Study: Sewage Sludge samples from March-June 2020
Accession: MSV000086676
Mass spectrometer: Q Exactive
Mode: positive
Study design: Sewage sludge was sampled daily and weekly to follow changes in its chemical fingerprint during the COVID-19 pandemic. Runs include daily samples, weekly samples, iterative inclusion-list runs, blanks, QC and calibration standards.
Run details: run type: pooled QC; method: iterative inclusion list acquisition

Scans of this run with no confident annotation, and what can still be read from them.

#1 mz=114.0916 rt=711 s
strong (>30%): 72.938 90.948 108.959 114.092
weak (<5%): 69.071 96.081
Ion formula probably C6H12NO+. Much of the strong signal is not assigned to this ion.

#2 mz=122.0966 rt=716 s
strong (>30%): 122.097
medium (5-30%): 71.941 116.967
Ion formula probably C8H12N+. A better scan would help confirm this.

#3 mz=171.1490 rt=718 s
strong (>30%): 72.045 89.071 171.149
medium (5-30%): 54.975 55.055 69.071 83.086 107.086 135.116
[M+H]+ of C9H18N2O; best candidate, uncertain: 3-Cyclohexyl-1,1-dimethylurea, CN(C)C(=O)NC1CCCCC1.
Fragment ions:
  171.149 C9H19N2O+ precursor
  107.086 C8H11+
  89.071 C3H9N2O+
  83.086 C6H11+
  72.045 C3H6NO+
  69.071 C5H9+
  55.055 C4H7+
Structure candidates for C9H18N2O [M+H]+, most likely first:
  3-Cyclohexyl-1,1-dimethylurea, CN(C)C(=O)NC1CCCCC1 (60%)
  other (40%)
